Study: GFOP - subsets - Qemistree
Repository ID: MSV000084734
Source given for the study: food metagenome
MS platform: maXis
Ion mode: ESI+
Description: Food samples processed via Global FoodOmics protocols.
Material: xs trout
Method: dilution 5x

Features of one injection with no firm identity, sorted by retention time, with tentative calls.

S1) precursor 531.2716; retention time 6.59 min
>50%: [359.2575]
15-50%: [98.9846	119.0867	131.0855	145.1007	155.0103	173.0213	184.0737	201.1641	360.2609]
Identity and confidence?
The ion is C26H44O9P+.
Peaks: 98.9846: H4O4P+ | 119.0867: C9H11+ | 131.0855: C10H11+ | 155.0103: C3H8O5P+ | 173.0213: C3H10O6P+ | 201.1641: C15H21+

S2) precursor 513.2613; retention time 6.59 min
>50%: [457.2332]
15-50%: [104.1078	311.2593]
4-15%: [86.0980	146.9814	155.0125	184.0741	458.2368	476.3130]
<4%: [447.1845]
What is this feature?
The ion is C26H42O8P+. This ion alone may not settle the call.

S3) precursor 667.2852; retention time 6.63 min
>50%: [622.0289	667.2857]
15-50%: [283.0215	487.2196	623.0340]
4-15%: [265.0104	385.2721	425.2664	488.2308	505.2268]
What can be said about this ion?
The ion is C31H49NaO12P+. Some main peaks are unassigned, so the spectrum may be mixed.

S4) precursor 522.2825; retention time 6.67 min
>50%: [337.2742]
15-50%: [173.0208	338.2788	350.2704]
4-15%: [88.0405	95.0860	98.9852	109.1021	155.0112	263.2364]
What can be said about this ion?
Likely the lipid LPS 18:2 (C24H44NO9P, [M+H]+).
Peaks: 88.0405: C3H6NO2+ | 95.0860: C7H11+ | 98.9852: H4O4P+ | 109.1021: C8H13+ | 155.0112: C3H8O5P+ | 173.0208: C3H10O6P+ | 337.2742: C21H37O3+ | 350.2704: C21H36NO3+

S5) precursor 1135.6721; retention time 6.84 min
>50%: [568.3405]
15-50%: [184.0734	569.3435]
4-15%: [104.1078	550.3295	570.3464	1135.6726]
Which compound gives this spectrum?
The ion is C60H101N2O14P2+. Some main peaks are unassigned, so the spectrum may be mixed.

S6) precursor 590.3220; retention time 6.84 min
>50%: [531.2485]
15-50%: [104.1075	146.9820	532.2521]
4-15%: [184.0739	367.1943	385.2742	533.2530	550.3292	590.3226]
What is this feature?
A weak lead: LPC 22:6, C30H50NO7P, [M+Na]+.
Peaks: 104.1075: C5H14NO+ | 146.9820: C2H5NaO4P+ | 531.2485: C27H41NaO7P+

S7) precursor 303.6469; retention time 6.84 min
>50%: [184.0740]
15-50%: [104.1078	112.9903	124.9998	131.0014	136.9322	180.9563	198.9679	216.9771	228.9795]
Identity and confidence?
Not annotated.

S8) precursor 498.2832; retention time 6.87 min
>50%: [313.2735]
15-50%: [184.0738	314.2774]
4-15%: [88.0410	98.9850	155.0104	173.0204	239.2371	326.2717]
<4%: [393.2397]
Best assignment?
The ion is C22H45NO9P+.

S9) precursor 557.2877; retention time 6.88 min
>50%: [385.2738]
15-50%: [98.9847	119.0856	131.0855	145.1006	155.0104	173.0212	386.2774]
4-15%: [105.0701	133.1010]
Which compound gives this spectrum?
The ion is C28H46O9P+.
Peaks: 98.9847: H4O4P+ | 105.0701: C8H9+ | 119.0856: C9H11+ | 131.0855: C10H11+ | 133.1010: C10H13+ | 155.0104: C3H8O5P+ | 173.0212: C3H10O6P+

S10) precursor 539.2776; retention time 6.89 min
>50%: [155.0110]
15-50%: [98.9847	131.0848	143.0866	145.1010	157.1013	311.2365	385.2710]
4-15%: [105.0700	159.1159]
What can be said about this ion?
A weak lead: LPG 22:6, C28H45O9P, [M+H-H2O]+. This ion alone may not settle the call.
Peaks: 98.9847: H4O4P+ | 105.0700: C8H9+ | 143.0866: C11H11+ | 145.1010: C11H13+ | 155.0110: C3H8O5P+ | 157.1013: C12H13+ | 311.2365: C15H36O4P+

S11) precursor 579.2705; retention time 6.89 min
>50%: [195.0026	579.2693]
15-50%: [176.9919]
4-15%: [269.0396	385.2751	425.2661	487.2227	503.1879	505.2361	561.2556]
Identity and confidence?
The ion is C28H45NaO9P+. This ion alone may not settle the call.

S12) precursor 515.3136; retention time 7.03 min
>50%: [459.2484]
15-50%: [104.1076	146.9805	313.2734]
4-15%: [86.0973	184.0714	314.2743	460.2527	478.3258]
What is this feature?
Low-mass fragments fit 104.1076 C5H14NO+, 86.0973 C5H12N+. Possible markers: 104.1076 (choline).

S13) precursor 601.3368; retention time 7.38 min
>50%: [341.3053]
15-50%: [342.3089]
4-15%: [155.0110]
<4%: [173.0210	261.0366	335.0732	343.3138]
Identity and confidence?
Likely the lipid LPI 18:0 (C27H53O12P, [M+H]+).
Peaks: 155.0110: C3H8O5P+ | 341.3053: C21H41O3+

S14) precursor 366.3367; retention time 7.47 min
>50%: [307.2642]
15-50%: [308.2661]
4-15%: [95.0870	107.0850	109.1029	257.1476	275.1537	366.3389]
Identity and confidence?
Ranked ion formulas (unconfirmed): C23H44NO2+ 0.10. Precursor loses C3H9N to 307.2642.

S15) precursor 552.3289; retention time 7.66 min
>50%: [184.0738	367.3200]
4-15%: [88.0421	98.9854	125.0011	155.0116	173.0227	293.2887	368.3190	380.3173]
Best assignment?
A weak lead: LPS 20:1, C26H50NO9P, [M+H]+.
Peaks: 98.9854: H4O4P+ | 125.0011: C2H6O4P+ | 155.0116: C3H8O5P+ | 380.3173: C23H42NO3+

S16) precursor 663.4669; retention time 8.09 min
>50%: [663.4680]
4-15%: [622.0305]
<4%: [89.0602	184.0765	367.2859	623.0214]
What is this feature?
Ion formula probably C33H68NaO11+. This ion alone may not settle the call.

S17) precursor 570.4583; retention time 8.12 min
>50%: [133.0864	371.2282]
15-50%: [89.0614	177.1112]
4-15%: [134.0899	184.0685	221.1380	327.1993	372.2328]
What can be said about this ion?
Ion C29H64NO9+, likely [M+NH4]+ of C29H60O9; structure open. A better scan would help confirm this.
Peaks: 133.0864: C6H13O3+ | 371.2282: C16H35O9+
Candidates for C29H60O9 [M+NH4]+, with the chance of each: CCCCCCCCCCCC(C)OCCOCCOCCOCCOCCOCCOCCOCCO, p=34% | CCCCCCCCCCCCCOCCOCCOCCOCCOCCOCCOCCOCCO, p=3% | something else, p=63%

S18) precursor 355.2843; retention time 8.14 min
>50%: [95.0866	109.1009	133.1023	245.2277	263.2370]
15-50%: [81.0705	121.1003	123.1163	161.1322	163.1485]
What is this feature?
Ion C21H39O4+, likely [M+H]+ of C21H38O4; structure open.
Peaks: 81.0705: C6H9+ | 95.0866: C7H11+ | 109.1009: C8H13+ | 123.1163: C9H15+ | 133.1023: C10H13+ | 161.1322: C12H17+ | 163.1485: C12H19+ | 245.2277: C18H29+ | 263.2370: C18H31O+

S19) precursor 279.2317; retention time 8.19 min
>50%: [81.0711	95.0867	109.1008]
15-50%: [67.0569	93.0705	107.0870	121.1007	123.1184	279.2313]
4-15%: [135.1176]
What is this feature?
Low-mass fragments fit 135.1176 C10H15+, 93.0705 C7H9+.

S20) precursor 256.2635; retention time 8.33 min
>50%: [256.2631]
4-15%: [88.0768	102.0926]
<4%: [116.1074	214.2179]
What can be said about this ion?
Ion C16H34NO+, likely [M+H]+ of C16H33NO; structure open. A better scan would help confirm this.
Peaks: 88.0768: C4H10NO+ | 102.0926: C5H12NO+ | 116.1074: C6H14NO+ | 214.2179: C13H28NO+ | 256.2631: precursor

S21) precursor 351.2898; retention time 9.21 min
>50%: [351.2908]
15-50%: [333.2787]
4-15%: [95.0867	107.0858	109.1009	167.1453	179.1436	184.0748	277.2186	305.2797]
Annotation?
The ion is C22H39O3+. A better scan would help confirm this.

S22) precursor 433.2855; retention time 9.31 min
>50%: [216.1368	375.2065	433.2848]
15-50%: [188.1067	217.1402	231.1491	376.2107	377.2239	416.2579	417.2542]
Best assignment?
Ranked ion formulas (unconfirmed): C20H41N4O4S+ 0.09. Precursor loses C4H8 to 377.2239.

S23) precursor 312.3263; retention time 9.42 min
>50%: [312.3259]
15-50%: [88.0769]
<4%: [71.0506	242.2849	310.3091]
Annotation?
The ion is C20H42NO+. A better scan would help confirm this.
Peaks: 88.0769: C4H10NO+ | 242.2849: C16H36N+ | 312.3259: precursor

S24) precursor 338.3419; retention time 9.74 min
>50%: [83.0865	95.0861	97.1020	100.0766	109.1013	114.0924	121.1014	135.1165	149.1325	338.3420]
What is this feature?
Low-mass fragments fit 121.1014 C9H13+, 109.1013 C8H13+, 100.0766 C5H10NO+, 97.1020 C7H13+, 95.0861 C7H11+.

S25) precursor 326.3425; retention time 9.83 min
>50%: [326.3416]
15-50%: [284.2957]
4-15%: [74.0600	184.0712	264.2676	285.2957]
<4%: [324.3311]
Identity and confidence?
Precursor loses C3H6 to 284.2957. Low-mass fragments fit 74.0600 C3H8NO+.

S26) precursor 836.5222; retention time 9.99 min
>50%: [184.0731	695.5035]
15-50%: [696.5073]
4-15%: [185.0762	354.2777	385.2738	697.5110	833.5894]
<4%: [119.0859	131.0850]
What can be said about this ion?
Ion formula probably C49H75NO8P+.
Peaks: 354.2777: C17H41NO4P+

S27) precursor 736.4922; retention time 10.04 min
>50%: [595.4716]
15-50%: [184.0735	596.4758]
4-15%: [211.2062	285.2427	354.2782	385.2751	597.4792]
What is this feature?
The ion is C41H71NO8P+.

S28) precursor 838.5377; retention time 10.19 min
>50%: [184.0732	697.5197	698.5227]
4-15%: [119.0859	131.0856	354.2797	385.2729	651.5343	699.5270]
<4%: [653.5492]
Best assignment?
The ion is C49H77NO8P+.

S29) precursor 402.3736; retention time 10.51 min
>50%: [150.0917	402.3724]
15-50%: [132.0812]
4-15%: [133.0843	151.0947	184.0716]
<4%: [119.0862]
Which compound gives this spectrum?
Ion C27H48NO+, likely [M+H]+ of C27H47NO; structure open.
Peaks: 132.0812: C9H10N+ | 150.0917: C9H12NO+ | 402.3724: precursor
Candidates for C27H47NO [M+H]+, with the chance of each: N-octadecyl-3-phenylpropanamide, CCCCCCCCCCCCCCCCCCNC(=O)CCc1ccccc1, p=18% | CCCCCCCCCCCCCCCCCCNC(=O)c1ccc(CC)cc1 (in silico), p=11% | something else, p=71%

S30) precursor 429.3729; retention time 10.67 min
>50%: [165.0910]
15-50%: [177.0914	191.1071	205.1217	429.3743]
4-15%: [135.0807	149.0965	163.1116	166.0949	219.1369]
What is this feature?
Ion C29H49O2+, likely [M+H]+ of C29H48O2; structure open.
Peaks: 135.0807: C9H11O+ | 149.0965: C10H13O+ | 163.1116: C11H15O+ | 165.0910: C10H13O2+ | 177.0914: C11H13O2+ | 191.1071: C12H15O2+ | 429.3743: precursor
Candidates for C29H48O2 [M+H]+, with the chance of each: C=C(C)CCCC(C)CCCC(C)CCCC1(C)CCc2c(C)c(O)c(C)c(C)c2O1, p=30% | C=C(C)C(CCC(C)CCCC(C)C)CCC1(C)CCc2c(C)c(O)c(C)c(C)c2O1, p=3% | something else, p=67%

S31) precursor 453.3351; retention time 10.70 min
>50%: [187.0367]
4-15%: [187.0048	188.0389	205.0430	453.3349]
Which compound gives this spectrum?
Ion formula probably C28H46NaO3+.
Peaks: 187.0367: C9H8NaO3+ | 453.3349: precursor
Candidates for C28H46O3 [M+Na]+, with the chance of each: Cc1c(O)cc2c(c1C=O)OC(C)(CCCC(C)CCCC(C)CCCC(C)C)CC2, p=11% | Cc1cc(O)c(C=O)c2c1OC(C)(CCCC(C)CCCC(C)CCCC(C)C)CC2, p=10% | CC(=O)c1c(O)ccc2c1OC(C)(CCCC(C)CCCC(C)CCCC(C)C)CC2, p=6% | CC(=O)c1cc2c(cc1O)OC(C)(CCCC(C)CCCC(C)CCCC(C)C)CC2, p=4% | something else, p=69%

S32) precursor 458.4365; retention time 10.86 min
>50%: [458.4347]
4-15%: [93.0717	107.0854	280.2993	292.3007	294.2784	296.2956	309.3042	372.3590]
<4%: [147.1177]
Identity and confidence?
Ion formula probably C31H56NO+. A better scan would help confirm this.
Peaks: 107.0854: C8H11+ | 147.1177: C11H15+ | 292.3007: C20H38N+ | 296.2956: C19H38NO+ | 458.4347: precursor

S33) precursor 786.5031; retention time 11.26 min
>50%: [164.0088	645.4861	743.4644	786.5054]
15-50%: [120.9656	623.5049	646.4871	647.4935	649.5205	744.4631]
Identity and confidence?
The ion is C43H74NNaO8P+.
Peaks: 164.0088: C2H8NNaO4P+ | 649.5205: C41H70NaO4+ | 743.4644: C41H69NaO8P+ | 744.4631: C40H68NNaO8P+ | 786.5054: precursor

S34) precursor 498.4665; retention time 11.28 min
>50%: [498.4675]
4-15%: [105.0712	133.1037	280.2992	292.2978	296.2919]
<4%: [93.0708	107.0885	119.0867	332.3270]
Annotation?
Low-mass fragments fit 93.0708 C7H9+.
